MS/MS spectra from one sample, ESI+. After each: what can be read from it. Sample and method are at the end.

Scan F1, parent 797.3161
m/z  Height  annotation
539.2059  14
454.1765  5
453.1716  54  C20H30NaO10+
368.1385  9
367.1341  76  C25H19O3+
282.1021  3
281.0985  100  C12H18NaO6+
195.0623  29  C8H12NaO4+
109.1012  9  C8H13+
70.0373  12
69.0339  50  C4H5O+
Annotation: C36H54NaO18+; most likely C36H54O18 as [M+Na]+. No structure assigned. RT = 9.6 min.
Ranked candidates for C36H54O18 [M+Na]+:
- CC1CC(=O)OC(C)CC(=O)OC(C)CC(=O)OC(C)CC(=O)OC(C)CC(=O)OC(C)CC(=O)OC(C)CC(=O)OC(C)CC(=O)OC(C)CC(=O)O1 (in silico): 0.18
- other: 0.82

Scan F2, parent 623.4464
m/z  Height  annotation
409.2789  7  C21H37N4O4+
325.2294  9
324.2262  100
215.1747  25  C11H23N2O2+
212.1470  5
211.1432  84  C11H19N2O2+
184.1519  3
183.1485  51  C10H19N2O+
118.1222  3
70.0656  18  C4H8N+
Annotation: [M+H]+ of C32H58N6O6; a weak lead is CCC(C)C(NC(=O)C1CCCN1)C(=O)NC(CC(C)C)C(=O)NC(C)(C)C(=O)N1CCCC1C(=O)NC(CO)CC(C)C or something close to it. RT = 9.6 min.
Ranked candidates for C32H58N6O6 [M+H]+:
- CCC(C)C(NC(=O)C1CCCN1)C(=O)NC(CC(C)C)C(=O)NC(C)(C)C(=O)N1CCCC1C(=O)NC(CO)CC(C)C: 0.17
- CC(C)CC(CO)NC(=O)C1CCCN1C(=O)C(C)(C)NC(=O)C(CC(C)C)NC(=O)C1CCCN1C(=O)C(N)CC(C)C (in silico): 0.03
- other: 0.80

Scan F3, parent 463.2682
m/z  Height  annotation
404.2464  6
403.2471  26  C24H35O5+ (C2H4O2 lost)
386.2404  15
385.2361  100  C24H33O4+ (C2H6O3 lost)
367.2248  6  C24H31O3+ (C2H8O4 lost)
347.1836  30  C20H27O5+
329.1735  15  C20H25O4+
319.1890  26  C19H27O4+
311.1637  6
301.1787  23  C19H25O3+
283.1678  6  C19H23O2+
217.1213  11  C14H17O2+
205.0854  25  C12H13O3+
193.0850  7  C11H13O3+
191.1063  10  C12H15O2+
189.0906  6  C12H13O2+
177.0906  10  C11H13O2+
151.0752  7  C9H11O2+
Annotation: C26H39O7+; most likely C26H38O7 as [M+H]+. No structure assigned. RT = 9.7 min.
Ranked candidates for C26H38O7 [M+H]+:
- COc1cc(OC)c2c(c1)C(CCCCCCCCCC(=O)CCC(C)OC(C)=O)OC2=O (in silico): 0.12
- CJ-13, COc1cc(OC)c2c(c1)C(CCCCCCCCCC(CCC(C)=O)OC(C)=O)OC2=O: 0.05
- other: 0.83

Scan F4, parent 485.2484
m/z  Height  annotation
485.2499  29  C26H38NaO7+ precursor
426.2312  17
425.2289  100  C24H34NaO5+ (C2H4O2 lost)
Annotation: Ion formula probably C26H38NaO7+. RT = 9.7 min.
Ranked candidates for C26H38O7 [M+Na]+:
- COC1=C(OC)C(OC(C)=O)C(CC=C(C)CCC=C(C)CC2CC(C)C(=O)O2)C(C)C1=O: 0.16
- COC1=C(OC)C(C)C(CC=C(C)CCC=C(C)CC2CC(C)C(=O)O2)C(OC(C)=O)C1=O: 0.03
- other: 0.81

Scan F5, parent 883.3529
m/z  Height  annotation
625.2446  8  C28H42NaO14+
540.2112  4
539.2081  25  C24H36NaO12+
454.1736  5
453.1721  65  C20H30NaO10+
368.1369  8
367.1343  84  C16H24NaO8+
282.1017  5
281.0985  100  C12H18NaO6+
195.0621  26  C8H12NaO4+
155.0693  5  C8H11O3+
70.0373  16
69.0340  76  C4H5O+
Annotation: Ion formula probably C40H60NaO20+. RT = 9.7 min

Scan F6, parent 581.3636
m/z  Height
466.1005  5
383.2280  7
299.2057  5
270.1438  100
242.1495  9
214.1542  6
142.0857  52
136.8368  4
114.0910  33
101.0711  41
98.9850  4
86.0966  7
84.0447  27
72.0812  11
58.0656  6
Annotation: Low-mass fragments fit 101.0711 C4H9N2O+, 86.0966 C5H12N+, 84.0447 C4H6NO+, 72.0812 C4H10N+, 58.0656 C3H8N+. Commonly read as 84.0447 (glutamate or glutamine fragment), though other structures fit. Tentative formulas, best first: C28H49N6O7+, score 0.09. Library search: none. RT = 9.7 min

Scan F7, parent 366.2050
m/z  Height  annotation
366.2047  100  C23H28NO3+ precursor
335.1859  44
325.1768  16
320.1636  12  C21H22NO2+ (C2H6O lost)
306.1478  12  C20H20NO2+ (C3H8O lost)
292.1332  15  C19H18NO2+ (C4H10O lost)
281.1371  10
280.1320  57  C18H18NO2+ (C5H10O lost)
279.1247  12  C18H17NO2+•
278.1169  15  C18H16NO2+ (C5H12O lost)
271.2054  23
267.1245  12  C17H17NO2+•
266.1178  10  C17H16NO2+
253.1945  11  C19H25+
230.0804  72  C13H12NO3+
226.0858  12  C14H12NO2+
201.0770  8
200.0694  18
Annotation: [M+H]+ of C23H27NO3; a weak lead is Leporin A, CC=CC1Oc2c(-c3ccccc3)cn(OC)c(=O)c2C2C(C)CCCC12 or something close to it. RT = 9.8 min.
Ranked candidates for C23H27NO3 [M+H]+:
- Leporin A, CC=CC1Oc2c(-c3ccccc3)cn(OC)c(=O)c2C2C(C)CCCC12: 0.31
- CC=CC1Oc2c(-c3ccccc3)cn(OC)c(=O)c2C2CC(C)CCC12: 0.04
- C=CC1(C)CC(C)=CC(C)C1c1c(O)c(-c2ccccc2)cn(OC)c1=O (in silico): 0.03
- other: 0.62

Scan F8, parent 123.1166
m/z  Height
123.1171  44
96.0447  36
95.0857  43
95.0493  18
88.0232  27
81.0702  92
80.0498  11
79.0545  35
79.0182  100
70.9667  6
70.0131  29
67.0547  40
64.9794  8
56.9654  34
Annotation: Ion formula C9H15+; adduct and structure open. A better scan would help confirm this. RT = 9.8 min

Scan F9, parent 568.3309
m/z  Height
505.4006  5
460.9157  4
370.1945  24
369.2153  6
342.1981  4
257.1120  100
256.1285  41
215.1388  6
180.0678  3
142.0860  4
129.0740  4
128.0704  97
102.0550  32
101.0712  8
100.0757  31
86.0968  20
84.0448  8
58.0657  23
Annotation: Low-mass fragments fit 128.0704 C6H10NO2+, 102.0550 C4H8NO2+, 101.0712 C4H9N2O+, 100.0757 C5H10NO+, 86.0968 C5H12N+, 84.0448 C4H6NO+, 58.0657 C3H8N+. Commonly read as 86.0968 (leucine or isoleucine immonium), though other structures fit. No confident formula. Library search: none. RT = 9.8 min

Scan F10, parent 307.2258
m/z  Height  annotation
307.2261  100  C19H31O3+ precursor
289.2177  18
288.2182  29
253.1953  24  C19H25+ (3 H2O lost)
211.1481  8  C16H19+ (C3H12O3 lost)
197.1321  23
173.1321  7  C13H17+
149.1328  5  C11H17+
147.1165  11  C11H15+
133.1010  18  C10H13+
133.0646  37  C9H9O+
121.1012  5  C9H13+
119.0853  8  C9H11+
107.0856  7  C8H11+
95.0858  17  C7H11+
83.0859  23  C6H11+
81.0701  7  C6H9+
77.0234  7  C2H5O3+
Annotation: C19H31O3+; most likely C19H30O3 as [M+H]+. No structure assigned. RT = 9.9 min.
Ranked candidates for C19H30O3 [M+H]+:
- CC1(CO)CCCC2(C)C1CCC13CC(=O)C(O)(CCC12)C3: 0.05
- CC1(C)C(O)CCC2(C)C3CC4CCC3(CCC12)C(=O)C4O: 0.04
- Androstenetriol, CC12CCC(O)CC1=CCC1C2CCC2(C)C(O)C(O)CC12: 0.04
- Oxandrolone, CC12COC(=O)CC1CCC1C2CCC2(C)C1CCC2(C)O: 0.04
- other: 0.83

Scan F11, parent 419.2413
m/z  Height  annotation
401.2311  26  C24H33O5+ (H2O lost)
383.2198  34  C24H31O4+ (2 H2O lost)
365.2102  17  C24H29O3+ (3 H2O lost)
327.1578  15
309.1344  19
291.1210  92  C16H19O5+
273.1113  35  C16H17O4+
247.1314  55
245.1164  49  C15H17O3+
231.1012  19  C14H15O3+
229.1214  100  C15H17O2+
217.1221  18  C14H17O2+
205.0852  17  C12H13O3+
137.0951  23  C9H13O+
111.0805  36  C7H11O+
109.1011  21  C8H13+
95.0856  31  C7H11+
67.0547  15  C5H7+
Annotation: C24H35O6+; most likely C24H34O6 as [M+H]+. No structure assigned. RT = 9.9 min.
Ranked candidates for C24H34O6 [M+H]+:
- COc1cc(OC)c2c(c1)C(CCCCCC(=O)CCCC1CCC(C)O1)OC2=O: 0.11
- COc1cc(OC)c2c(c1)C(CCCCCC1CCCC3(CCC(C)O3)O1)OC2=O: 0.05
- CJ-13, COc1cc(OC)c2c(c1)C(CCCCCCC1CCC3(CCC(C)O3)O1)OC2=O: 0.04
- other: 0.80

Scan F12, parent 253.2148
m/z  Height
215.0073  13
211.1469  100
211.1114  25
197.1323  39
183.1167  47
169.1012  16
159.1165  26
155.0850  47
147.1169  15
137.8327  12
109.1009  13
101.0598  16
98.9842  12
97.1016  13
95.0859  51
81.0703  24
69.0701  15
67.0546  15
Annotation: Ion formula probably C16H29O2+. Some main peaks are unassigned, so the spectrum may be mixed. RT = 10.0 min

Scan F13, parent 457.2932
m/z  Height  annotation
401.0737  6
386.2028  10
385.2009  100  C23H29O5+ (C5H12 lost)
247.1322  75  C15H19O3+
245.1159  63  C15H17O3+
229.1225  8  C15H17O2+
203.1063  8  C13H15O2+
198.1158  7
187.1113  8  C13H15O+
163.1477  7  C12H19+
155.1058  6  C9H15O2+
137.0385  6
121.1013  7  C9H13+
121.0643  6  C8H9O+
109.1016  8  C8H13+
95.0859  10  C7H11+
81.0701  11  C6H9+
69.0702  14  C5H9+
Annotation: C28H41O5+; most likely C28H40O5 as [M+H]+. No structure assigned. A better scan would help confirm this. RT = 10.0 min.
Ranked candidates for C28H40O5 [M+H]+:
- Aszonapyrone A, C=C1CCC2C(C)(CCC3C(C)(C)C(OC(C)=O)CCC32C)C1Cc1c(O)cc(C)oc1=O: 0.27
- Chevalone C, CC(=O)OC1CCC2(C)C(CCC3(C)C4Cc5c(oc(C)cc5=O)OC4(C)CCC32)C1(C)C: 0.19
- Chevalone B, CC(=O)OC1CCC2(C)C(CCC3(C)C4Cc5c(cc(C)oc5=O)OC4(C)CCC32)C1(C)C: 0.11
- Sartorypyrone A, C=C1CCC(OC(C)=O)C(C)(C)C1CCC(C)=CCCC(C)=CCc1c(O)cc(C)oc1=O: 0.06
- sartorypyrone G, C=C1CCC2C(C)(C)C(OC(C)=O)CCC2(C)C1CCC(C)=CCc1c(O)cc(C)oc1=O: 0.05
- other: 0.32

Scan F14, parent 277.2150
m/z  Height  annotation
277.2150  46  C18H29O2+ precursor
157.0490  100
149.1319  15  C11H17+
135.1166  20  C10H15+
133.1008  15  C10H13+
133.0492  17
129.0178  22
121.1011  19  C9H13+
115.0388  18
107.0856  29  C8H11+
105.0699  16  C8H9+
95.0856  19  C7H11+
95.0493  20  C6H7O+
93.0701  44  C7H9+
81.0703  26  C6H9+
79.0546  28  C6H7+
69.0704  14  C5H9+
67.0547  27  C5H7+
Annotation: Ion formula C18H29O2+; adduct and structure open. RT = 10.0 min

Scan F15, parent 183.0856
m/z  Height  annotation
147.0651  10  C6H11O4+ (2 H2O lost)
141.9585  16
131.9739  5
129.0546  5  C6H9O3+ (3 H2O lost)
127.0154  11
118.9671  4
113.9636  61
111.0441  14  C6H7O2+ (H8O4 lost)
105.0335  11
99.0441  11  C5H7O2+ (CH8O4 lost)
98.9843  37
95.0857  5
87.0442  12  C4H7O2+ (C2H8O4 lost)
85.0287  17  C4H5O2+ (C2H10O4 lost)
83.0496  28  C5H7O+
69.0340  100  C4H5O+
61.0289  10  C2H5O2+
57.0341  5  C3H5O+
Annotation: [M+H]+ of C6H14O6; a weak lead is Mannitol, OCC(O)C(O)C(O)C(O)CO or something close to it. RT = 10.1 min.
Ranked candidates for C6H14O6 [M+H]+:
- Mannitol, OCC(O)C(O)C(O)C(O)CO: 0.66
- 3-(hydroxymethyl)pentane-1,2,3,4,5-pentol, OCC(O)C(O)(CO)C(O)CO: 0.03
- 3-[(1S)-1,2-dihydroxyethoxy]butane-1,2,4-triol, OCC(O)OC(CO)C(O)CO: 0.03
- other: 0.28

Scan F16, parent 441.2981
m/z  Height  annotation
317.1733  100  C19H25O4+
271.1693  42  C18H23O2+
255.1766  8
253.1580  10  C18H21O+
243.1746  7  C17H23O+
225.1638  14  C17H21+
217.1230  9  C14H17O2+
197.1344  8
174.0903  8
163.9414  7
123.1168  8  C9H15+
107.0857  9  C8H11+
100.1123  31
95.0858  26  C7H11+
93.0703  7  C7H9+
83.0856  24  C6H11+
81.0702  27  C6H9+
69.0705  52  C5H9+
Annotation: Ion formula probably C28H41O4+. RT = 10.2 min

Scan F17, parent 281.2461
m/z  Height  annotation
245.2267  23  C18H29+ (2 H2O lost)
151.0287  27
150.0263  93
149.0230  100
147.1166  22  C11H15+
135.1167  16  C10H15+
133.1011  19  C10H13+
123.1169  15  C9H15+
119.0856  19  C9H11+
109.1014  27  C8H13+
97.1012  31  C7H13+
95.0859  32  C7H11+
83.0860  29  C6H11+
81.0703  45  C6H9+
69.0704  42  C5H9+
67.0547  20  C5H7+
57.0705  21  C4H9+
55.0547  19  C4H7+
Annotation: Ion formula C18H33O2+; adduct and structure open. RT = 10.2 min

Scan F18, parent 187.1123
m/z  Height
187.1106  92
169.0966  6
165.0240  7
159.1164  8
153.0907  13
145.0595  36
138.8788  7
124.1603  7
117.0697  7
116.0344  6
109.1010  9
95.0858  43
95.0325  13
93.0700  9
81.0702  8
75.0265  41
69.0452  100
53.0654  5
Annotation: Low-mass fragments fit 159.1164 C12H15+, 117.0697 C9H9+, 109.1010 C8H13+, 95.0858 C7H11+, 93.0700 C7H9+, 81.0702 C6H9+. No confident formula. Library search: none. RT = 10.4 min

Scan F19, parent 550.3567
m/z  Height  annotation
340.2912  11
339.2872  100
265.2516  75  C18H33O+
248.2457  7
247.2411  70  C18H31+
149.1323  20  C11H17+
135.1166  40  C10H15+
121.1009  41  C9H13+
109.1015  22  C8H13+
107.0858  11  C8H11+
106.0497  24
97.1014  20  C7H13+
95.0857  37  C7H11+
83.0860  15  C6H11+
81.0702  31  C6H9+
69.0704  14  C5H9+
67.0548  17  C5H7+
60.0449  14
Annotation: Ion formula C27H52NO10+; adduct and structure open. RT = 10.4 min

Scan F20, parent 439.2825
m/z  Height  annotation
439.2826  41  C28H39O4+ precursor
269.1861  25
268.1812  100  C19H24O+•
267.1730  4
241.1586  4  C17H21O+
225.1651  4
211.1478  7  C16H19+
211.1112  4
166.0444  3
133.0855  3
113.9329  4
110.0601  3
109.1012  5  C8H13+
107.0859  4
89.0601  8
83.0859  6  C6H11+
81.0705  3
69.0703  5  C5H9+
Annotation: Ion formula probably C28H39O4+. A better scan would help confirm this. RT = 10.5 min

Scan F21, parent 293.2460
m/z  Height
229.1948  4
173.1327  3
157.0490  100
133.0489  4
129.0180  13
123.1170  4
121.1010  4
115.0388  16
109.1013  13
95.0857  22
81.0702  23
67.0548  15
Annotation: Ion formula probably C19H33O2+. Some main peaks are unassigned, so the spectrum may be mixed. RT = 10.6 min

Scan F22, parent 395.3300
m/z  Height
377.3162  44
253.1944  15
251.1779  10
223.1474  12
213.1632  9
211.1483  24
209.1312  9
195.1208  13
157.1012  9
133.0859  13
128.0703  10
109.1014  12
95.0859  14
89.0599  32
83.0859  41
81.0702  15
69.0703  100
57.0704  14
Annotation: Low-mass fragments fit 157.1012 C12H13+, 133.0859 C6H13O3+, 109.1014 C8H13+, 95.0859 C7H11+, 89.0599 C4H9O2+, 83.0859 C6H11+, 81.0702 C6H9+, 69.0703 C5H9+, 57.0704 C4H9+. Commonly read as 89.0599 (polyethylene glycol unit), though other structures fit. No confident formula. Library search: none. RT = 10.6 min

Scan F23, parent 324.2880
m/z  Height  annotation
177.1281  9  C12H17O+
173.1325  12  C13H17+
159.1161  9  C12H15+
149.1323  13  C11H17+
147.1171  8  C11H15+
145.1005  8  C11H13+
135.1169  14  C10H15+
131.0851  11  C10H11+
123.1168  9  C9H15+
121.1013  12  C9H13+
119.0856  8  C9H11+
109.1015  42  C8H13+
107.0857  12  C8H11+
95.0858  75  C7H11+
93.0702  13  C7H9+
81.0703  100  C6H9+
69.0702  14  C5H9+
67.0546  51  C5H7+
Annotation: C20H38NO2+; most likely C20H34O2 as [M+NH4]+. No structure assigned. Class: Fatty Acyls. RT = 10.9 min

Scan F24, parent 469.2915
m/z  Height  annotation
363.7519  7
316.2018  9
315.1945  47  C20H27O3+
307.0707  7
243.0206  7
188.1154  8
187.1108  100  C13H15O+
122.0044  8
109.1010  11  C8H13+
95.0856  11  C7H11+
52.9695  5
Annotation: Ion formula probably C29H41O5+. RT = 10.9 min

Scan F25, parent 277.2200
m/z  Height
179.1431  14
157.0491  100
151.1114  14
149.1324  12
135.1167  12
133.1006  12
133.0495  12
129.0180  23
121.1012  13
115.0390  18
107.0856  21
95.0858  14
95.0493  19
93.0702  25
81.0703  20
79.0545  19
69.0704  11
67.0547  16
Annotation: Low-mass fragments fit 69.0704 C5H9+, 67.0547 C5H7+. No confident formula. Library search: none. RT = 11.1 min

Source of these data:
The study covers: Bacteria, Fungi
Acquired on: Q Exactive Plus
Material: building material coupon swab
Setting: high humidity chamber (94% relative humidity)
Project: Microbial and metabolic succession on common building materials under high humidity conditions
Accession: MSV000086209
